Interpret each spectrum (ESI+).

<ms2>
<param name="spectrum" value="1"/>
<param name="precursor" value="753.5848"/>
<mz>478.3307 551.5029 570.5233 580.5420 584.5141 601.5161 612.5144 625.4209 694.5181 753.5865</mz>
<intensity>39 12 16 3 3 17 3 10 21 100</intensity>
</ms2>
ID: Likely the lipid SM 36:1;O2 (C41H83N2O6P, [M+Na]+). A better scan would help confirm this. It comes off at 6.5 min.
Assigned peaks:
m/z 478.3307 C24H49NO6P+
m/z 694.5181 C38H74NNaO6P+ (loss of C3H9N)
m/z 753.5865 C41H83N2NaO6P+ precursor

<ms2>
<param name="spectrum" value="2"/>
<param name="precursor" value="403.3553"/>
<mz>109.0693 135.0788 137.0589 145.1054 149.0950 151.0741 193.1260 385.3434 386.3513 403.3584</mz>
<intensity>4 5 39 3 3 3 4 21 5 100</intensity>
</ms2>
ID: Candidate ion formulas, none certain: C25H48NaO2+ 0.08. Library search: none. It comes off at 5.8 min.

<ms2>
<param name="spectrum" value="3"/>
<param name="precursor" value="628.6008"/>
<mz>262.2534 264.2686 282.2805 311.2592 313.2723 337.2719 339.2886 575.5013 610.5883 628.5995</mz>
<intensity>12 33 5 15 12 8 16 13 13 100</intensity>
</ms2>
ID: Ion formula C42H78NO2+; adduct and structure open. A better scan would help confirm this. It comes off at 7.5 min.
Assigned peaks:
m/z 262.2534 C18H32N+
m/z 264.2686 C18H34N+
m/z 282.2805 C18H36NO+
m/z 311.2592 C22H33N+•
m/z 628.5995 C42H78NO2+ precursor

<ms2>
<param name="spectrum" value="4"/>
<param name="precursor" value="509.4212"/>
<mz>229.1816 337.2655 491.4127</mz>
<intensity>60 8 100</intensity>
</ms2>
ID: Tentative composition C31H57O5+. It comes off at 5.8 min.
Assigned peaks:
m/z 491.4127 C31H55O4+ (loss of H2O)

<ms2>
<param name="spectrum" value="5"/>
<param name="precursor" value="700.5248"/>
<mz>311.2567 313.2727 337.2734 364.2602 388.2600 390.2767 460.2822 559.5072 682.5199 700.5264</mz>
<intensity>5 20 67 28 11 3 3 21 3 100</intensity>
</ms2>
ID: A weak lead: PE O-34:3, C39H74NO7P, [M+H]+. It comes off at 6.7 min.
Assigned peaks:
m/z 311.2567 C19H35O3+
m/z 313.2727 C19H37O3+
m/z 337.2734 C21H37O3+
m/z 364.2602 C18H39NO4P+
m/z 388.2600 C20H39NO4P+
m/z 390.2767 C20H41NO4P+
m/z 460.2822 C23H43NO6P+
m/z 559.5072 C37H67O3+
m/z 682.5199 C39H73NO6P+ (loss of H2O)
m/z 700.5264 C39H75NO7P+ precursor

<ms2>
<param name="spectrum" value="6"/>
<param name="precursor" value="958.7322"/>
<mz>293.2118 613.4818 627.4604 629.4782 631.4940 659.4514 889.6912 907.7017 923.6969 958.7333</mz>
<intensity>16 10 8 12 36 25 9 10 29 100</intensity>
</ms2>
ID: Losses from the precursor: H2O + NH3 to 923.6969. Formula: undetermined. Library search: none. It comes off at 6.9 min.

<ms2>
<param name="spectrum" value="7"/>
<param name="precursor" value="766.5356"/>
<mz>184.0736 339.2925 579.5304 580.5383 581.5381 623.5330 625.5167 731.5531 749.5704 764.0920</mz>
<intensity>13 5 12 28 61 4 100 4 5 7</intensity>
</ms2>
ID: Tentative composition C43H77NO8P+. This ion alone may not settle the call. It comes off at 6.3 min.
Assigned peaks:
m/z 184.0736 C5H15NO4P+

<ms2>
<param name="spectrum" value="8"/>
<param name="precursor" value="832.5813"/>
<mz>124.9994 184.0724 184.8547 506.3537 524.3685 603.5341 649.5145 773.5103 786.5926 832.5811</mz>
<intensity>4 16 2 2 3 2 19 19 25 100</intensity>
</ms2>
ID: Tentative composition C46H84NNaO8P+. Class: Glycerophospholipids. It comes off at 6.8 min.
Assigned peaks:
m/z 773.5103 C43H75NaO8P+ (loss of C3H9N)
m/z 832.5811 C46H84NNaO8P+ precursor

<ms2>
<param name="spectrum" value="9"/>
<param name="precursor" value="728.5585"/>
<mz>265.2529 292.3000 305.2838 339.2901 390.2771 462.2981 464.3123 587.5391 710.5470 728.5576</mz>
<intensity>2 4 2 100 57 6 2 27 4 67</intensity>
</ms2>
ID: A weak lead: PE O-36:3, C41H78NO7P, [M+H]+. It comes off at 7.2 min.
Assigned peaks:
m/z 292.3000 C20H38N+
m/z 339.2901 C21H39O3+
m/z 462.2981 C23H45NO6P+
m/z 587.5391 C39H71O3+
m/z 710.5470 C41H77NO6P+ (loss of H2O)
m/z 728.5576 C41H79NO7P+ precursor

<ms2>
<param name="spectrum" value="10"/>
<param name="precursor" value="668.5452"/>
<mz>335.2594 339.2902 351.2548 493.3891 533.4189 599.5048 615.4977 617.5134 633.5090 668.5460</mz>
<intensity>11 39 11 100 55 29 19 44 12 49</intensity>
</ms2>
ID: Tentative composition C39H74NO7+. It comes off at 5.9 min.
Assigned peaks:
m/z 335.2594 C21H35O3+
m/z 339.2902 C21H39O3+
m/z 351.2548 C21H35O4+
m/z 493.3891 C30H53O5+
m/z 615.4977 C39H67O5+ (loss of 2 H2O + NH3)
m/z 633.5090 C39H69O6+ (loss of H2O + NH3)
m/z 668.5460 C39H74NO7+ precursor

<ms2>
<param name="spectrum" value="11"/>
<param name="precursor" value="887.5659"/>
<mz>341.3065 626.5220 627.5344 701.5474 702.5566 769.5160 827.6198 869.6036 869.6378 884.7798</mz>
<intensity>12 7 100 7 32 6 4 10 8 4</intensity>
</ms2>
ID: Ion C47H84O13P+, likely [M+H]+ of C47H83O13P; structure open. Class: Glycerophospholipids. It comes off at 5.9 min.
Assigned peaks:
m/z 341.3065 C21H41O3+
m/z 627.5344 C41H71O4+
m/z 701.5474 C40H78O7P+
m/z 769.5160 C46H74O7P+

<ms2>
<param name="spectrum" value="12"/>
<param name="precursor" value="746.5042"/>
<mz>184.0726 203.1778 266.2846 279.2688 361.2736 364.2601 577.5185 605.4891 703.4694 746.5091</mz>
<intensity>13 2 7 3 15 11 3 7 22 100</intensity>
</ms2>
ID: Tentative composition C41H74NNaO7P+. Class: Glycerophospholipids. A better scan would help confirm this. It comes off at 6.7 min.
Assigned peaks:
m/z 266.2846 C18H36N+
m/z 279.2688 C19H35O+
m/z 605.4891 C39H66NaO3+
m/z 703.4694 C39H69NaO7P+ (loss of C2H5N)
m/z 746.5091 C41H74NNaO7P+ precursor

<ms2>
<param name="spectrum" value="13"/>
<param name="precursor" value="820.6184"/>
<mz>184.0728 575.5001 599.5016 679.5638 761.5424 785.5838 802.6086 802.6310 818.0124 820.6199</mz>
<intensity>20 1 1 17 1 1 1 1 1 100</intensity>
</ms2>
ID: Ion C48H87NO7P+, likely [M+H]+ of C48H86NO7P; structure open. Class: Glycerophospholipids. It comes off at 7.0 min.
Assigned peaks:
m/z 184.0728 C5H15NO4P+
m/z 575.5001 C37H67O4+
m/z 820.6199 C48H87NO7P+ precursor

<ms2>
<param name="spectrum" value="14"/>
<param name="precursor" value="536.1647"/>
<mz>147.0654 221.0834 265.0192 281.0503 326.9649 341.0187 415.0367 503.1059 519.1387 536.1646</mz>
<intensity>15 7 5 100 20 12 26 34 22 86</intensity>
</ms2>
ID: Likely siloxane background ion. It comes off at 6.8 min.

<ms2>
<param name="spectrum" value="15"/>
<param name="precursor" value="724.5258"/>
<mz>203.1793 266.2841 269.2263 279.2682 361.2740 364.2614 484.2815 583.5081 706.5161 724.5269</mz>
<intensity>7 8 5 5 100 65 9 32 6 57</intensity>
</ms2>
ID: A weak lead: PE O-36:5, C41H74NO7P, [M+H]+. It comes off at 6.7 min.
Assigned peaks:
m/z 203.1793 C15H23+
m/z 266.2841 C18H36N+
m/z 269.2263 C20H29+
m/z 279.2682 C19H35O+
m/z 361.2740 C23H37O3+
m/z 484.2815 C25H43NO6P+
m/z 583.5081 C39H67O3+
m/z 706.5161 C41H73NO6P+ (loss of H2O)
m/z 724.5269 C41H75NO7P+ precursor

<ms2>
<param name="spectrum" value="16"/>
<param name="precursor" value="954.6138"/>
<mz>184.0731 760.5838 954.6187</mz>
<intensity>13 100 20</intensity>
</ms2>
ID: Tentative composition C53H90NNaO10P+. This ion alone may not settle the call. It comes off at 6.7 min.

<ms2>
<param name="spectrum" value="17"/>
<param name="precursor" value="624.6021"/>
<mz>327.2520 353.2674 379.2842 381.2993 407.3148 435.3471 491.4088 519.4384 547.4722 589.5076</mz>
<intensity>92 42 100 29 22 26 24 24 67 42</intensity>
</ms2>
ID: Likely inorganic or metal-containing ion. A better scan would help confirm this. It comes off at 7.4 min.

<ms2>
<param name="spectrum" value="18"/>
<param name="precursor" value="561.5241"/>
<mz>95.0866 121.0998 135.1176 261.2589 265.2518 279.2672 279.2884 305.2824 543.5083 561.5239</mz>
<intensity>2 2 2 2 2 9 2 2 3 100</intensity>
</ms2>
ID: Tentative composition C37H69O3+. It comes off at 7.1 min.
Assigned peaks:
m/z 95.0866 C7H11+
m/z 135.1176 C10H15+
m/z 261.2589 C19H33+
m/z 265.2518 C18H33O+
m/z 279.2672 C19H35O+
m/z 305.2824 C21H37O+
m/z 561.5239 C37H69O3+ precursor

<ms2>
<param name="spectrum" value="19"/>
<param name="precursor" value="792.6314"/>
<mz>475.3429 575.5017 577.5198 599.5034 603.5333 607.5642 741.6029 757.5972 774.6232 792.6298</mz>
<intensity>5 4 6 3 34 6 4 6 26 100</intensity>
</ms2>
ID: Tentative composition C47H86NO8+. It comes off at 7.4 min.
Assigned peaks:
m/z 475.3429 C29H47O5+
m/z 575.5017 C37H67O4+
m/z 577.5198 C37H69O4+
m/z 599.5034 C39H67O4+
m/z 603.5333 C39H71O4+
m/z 607.5642 C39H75O4+
m/z 757.5972 C47H81O7+ (loss of H2O + NH3)
m/z 774.6232 C47H84NO7+ (loss of H2O)
m/z 792.6298 C47H86NO8+ precursor

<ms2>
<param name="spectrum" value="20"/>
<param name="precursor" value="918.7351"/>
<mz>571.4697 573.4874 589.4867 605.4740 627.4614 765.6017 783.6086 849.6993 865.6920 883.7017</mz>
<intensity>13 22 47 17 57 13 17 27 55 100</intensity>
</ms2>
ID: Tentative composition C55H100NO9+. It comes off at 7.2 min.
Assigned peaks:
m/z 571.4697 C37H63O4+
m/z 573.4874 C37H65O4+
m/z 589.4867 C37H65O5+
m/z 865.6920 C55H93O7+ (loss of 2 H2O + NH3)
m/z 883.7017 C55H95O8+ (loss of H2O + NH3)

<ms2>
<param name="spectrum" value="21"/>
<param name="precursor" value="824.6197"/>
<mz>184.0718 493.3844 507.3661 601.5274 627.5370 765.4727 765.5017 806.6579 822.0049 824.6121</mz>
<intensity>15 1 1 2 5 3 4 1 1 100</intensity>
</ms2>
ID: Ion formula C47H87NO8P+; adduct and structure open. A better scan would help confirm this. It comes off at 6.9 min.

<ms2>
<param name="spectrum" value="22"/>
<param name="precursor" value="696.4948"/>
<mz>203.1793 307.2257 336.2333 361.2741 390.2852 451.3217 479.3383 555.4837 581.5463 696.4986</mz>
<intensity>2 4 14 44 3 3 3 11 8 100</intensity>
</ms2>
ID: A weak lead: PE O-34:5, C39H70NO7P, [M+H]+. It comes off at 6.0 min.
Assigned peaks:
m/z 203.1793 C15H23+
m/z 307.2257 C19H31O3+
m/z 336.2333 C23H30NO+
m/z 361.2741 C23H37O3+
m/z 696.4986 C39H71NO7P+ precursor

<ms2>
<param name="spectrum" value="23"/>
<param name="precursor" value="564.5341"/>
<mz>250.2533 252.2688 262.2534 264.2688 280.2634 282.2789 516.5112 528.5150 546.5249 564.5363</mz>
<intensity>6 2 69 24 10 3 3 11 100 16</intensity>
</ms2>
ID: A weak lead: Cer 36:2;O2, C36H69NO3, [M+H]+. It comes off at 7.0 min.
Assigned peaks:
m/z 250.2533 C17H32N+
m/z 262.2534 C18H32N+
m/z 264.2688 C18H34N+
m/z 280.2634 C18H34NO+
m/z 528.5150 C36H66NO+ (loss of 2 H2O)
m/z 546.5249 C36H68NO2+ (loss of H2O)
m/z 564.5363 C36H70NO3+ precursor

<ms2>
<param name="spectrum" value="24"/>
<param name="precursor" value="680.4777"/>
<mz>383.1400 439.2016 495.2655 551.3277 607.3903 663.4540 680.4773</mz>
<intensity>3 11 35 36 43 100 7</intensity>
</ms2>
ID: [M+NH4]+ of C42H63O4P, probably Tris(2,4-di-tert-butylphenyl)phosphate, CC(C)(C)c1ccc(OP(=O)(Oc2ccc(C(C)(C)C)cc2C(C)(C)C)Oc2ccc(C(C)(C)C)cc2C(C)(C)C)c(C(C)(C)C)c1. Class: Organic phosphoric acids and derivatives. It comes off at 7.6 min.
Structure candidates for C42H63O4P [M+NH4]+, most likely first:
Tris(2,4-di-tert-butylphenyl)phosphate, CC(C)(C)c1ccc(OP(=O)(Oc2ccc(C(C)(C)C)cc2C(C)(C)C)Oc2ccc(C(C)(C)C)cc2C(C)(C)C)c(C(C)(C)C)c1 0.73
tris(3,5-ditert-butylphenyl) phosphate, CC(C)(C)c1cc(OP(=O)(Oc2cc(C(C)(C)C)cc(C(C)(C)C)c2)Oc2cc(C(C)(C)C)cc(C(C)(C)C)c2)cc(C(C)(C)C)c1 0.04
other 0.23
Assigned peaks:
m/z 439.2016 C26H32O4P+
m/z 495.2655 C30H40O4P+
m/z 551.3277 C34H48O4P+
m/z 607.3903 C38H56O4P+ (loss of C4H11N)
m/z 663.4540 C42H64O4P+ (loss of NH3)
m/z 680.4773 C42H67NO4P+ precursor

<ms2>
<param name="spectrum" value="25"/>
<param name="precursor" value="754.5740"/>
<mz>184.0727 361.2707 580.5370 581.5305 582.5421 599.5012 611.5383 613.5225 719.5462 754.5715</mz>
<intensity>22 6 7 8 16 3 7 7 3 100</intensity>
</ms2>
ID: Tentative composition C43H81NO7P+. It comes off at 6.3 min.
Assigned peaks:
m/z 184.0727 C5H15NO4P+
m/z 581.5305 C40H69O2+
m/z 599.5012 C39H67O4+
m/z 611.5383 C41H71O3+
m/z 613.5225 C40H69O4+
m/z 754.5715 C43H81NO7P+ precursor

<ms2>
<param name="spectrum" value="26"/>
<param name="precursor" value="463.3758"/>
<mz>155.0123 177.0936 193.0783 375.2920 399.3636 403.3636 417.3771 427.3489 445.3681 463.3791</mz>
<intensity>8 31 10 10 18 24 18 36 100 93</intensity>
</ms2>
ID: Tentative composition C29H51O4+. This ion alone may not settle the call. It comes off at 6.3 min.
Assigned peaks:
m/z 399.3636 C28H47O+ (loss of CH2O2 + H2O)
m/z 445.3681 C29H49O3+ (loss of H2O)
m/z 463.3791 C29H51O4+ precursor

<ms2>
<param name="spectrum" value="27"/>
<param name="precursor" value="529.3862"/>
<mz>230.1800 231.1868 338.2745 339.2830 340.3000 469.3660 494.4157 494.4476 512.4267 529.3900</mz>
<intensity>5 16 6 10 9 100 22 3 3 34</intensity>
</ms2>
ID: Tentative composition C31H54NaO5+. It comes off at 5.7 min.
Assigned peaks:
m/z 469.3660 C29H50NaO3+ (loss of C2H4O2)
m/z 529.3900 C31H54NaO5+ precursor

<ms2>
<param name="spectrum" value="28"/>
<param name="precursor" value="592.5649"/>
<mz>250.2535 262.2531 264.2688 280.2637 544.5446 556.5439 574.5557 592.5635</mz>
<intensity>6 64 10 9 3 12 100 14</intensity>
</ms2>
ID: A weak lead: Cer 38:2;O2, C38H73NO3, [M+H]+. It comes off at 7.6 min.
Assigned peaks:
m/z 250.2535 C17H32N+
m/z 262.2531 C18H32N+
m/z 264.2688 C18H34N+
m/z 280.2637 C18H34NO+
m/z 556.5439 C38H70NO+ (loss of 2 H2O)
m/z 574.5557 C38H72NO2+ (loss of H2O)
m/z 592.5635 C38H74NO3+ precursor

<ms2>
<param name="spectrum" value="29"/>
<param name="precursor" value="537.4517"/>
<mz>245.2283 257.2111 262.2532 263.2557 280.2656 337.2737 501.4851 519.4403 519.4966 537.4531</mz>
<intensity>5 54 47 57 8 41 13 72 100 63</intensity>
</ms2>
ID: Ion formula C33H61O5+; adduct and structure open. It comes off at 6.4 min.

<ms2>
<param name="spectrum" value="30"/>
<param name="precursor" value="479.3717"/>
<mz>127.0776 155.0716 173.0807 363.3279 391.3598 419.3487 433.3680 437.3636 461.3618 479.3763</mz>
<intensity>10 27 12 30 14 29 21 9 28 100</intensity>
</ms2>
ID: Ion C29H51O5+, likely [M+H]+ of C29H50O5; structure open. It comes off at 5.7 min.
Assigned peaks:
m/z 173.0807 C8H13O4+
m/z 363.3279 C24H43O2+
m/z 433.3680 C28H49O3+ (loss of CH2O2)
m/z 437.3636 C27H49O4+ (loss of C2H2O)
m/z 461.3618 C29H49O4+ (loss of H2O)
m/z 479.3763 C29H51O5+ precursor

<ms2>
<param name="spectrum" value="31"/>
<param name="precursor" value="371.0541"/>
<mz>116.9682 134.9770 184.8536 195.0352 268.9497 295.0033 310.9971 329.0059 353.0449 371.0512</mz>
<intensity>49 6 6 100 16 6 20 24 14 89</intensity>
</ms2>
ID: Likely metal adduct ion. It comes off at 7.5 min.

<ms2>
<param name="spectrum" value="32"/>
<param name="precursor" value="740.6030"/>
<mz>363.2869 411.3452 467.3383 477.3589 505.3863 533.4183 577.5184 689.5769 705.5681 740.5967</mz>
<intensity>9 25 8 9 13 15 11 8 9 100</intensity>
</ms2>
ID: Losses from the precursor: H2O + NH3 to 705.5681. Formula: undetermined. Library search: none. It comes off at 7.1 min.

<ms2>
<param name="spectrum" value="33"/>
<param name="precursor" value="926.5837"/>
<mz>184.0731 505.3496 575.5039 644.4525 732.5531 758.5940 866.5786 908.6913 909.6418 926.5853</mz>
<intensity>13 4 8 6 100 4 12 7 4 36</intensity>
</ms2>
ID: Tentative composition C51H86NNaO10P+. This ion alone may not settle the call. It comes off at 6.2 min.

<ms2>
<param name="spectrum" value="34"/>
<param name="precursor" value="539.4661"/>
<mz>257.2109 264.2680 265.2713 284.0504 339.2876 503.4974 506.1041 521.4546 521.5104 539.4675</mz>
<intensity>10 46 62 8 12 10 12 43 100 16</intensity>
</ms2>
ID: Tentative composition C33H63O5+. Much of the strong signal is not assigned to this ion. It comes off at 6.9 min.

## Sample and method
Organism listed for the study: Homo sapiens/Rattus norvegicus
Method: QTOF positive mode
Project: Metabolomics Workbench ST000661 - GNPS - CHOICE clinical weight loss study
Tags: Metabolomics Workbench, ST000661, MS analysis
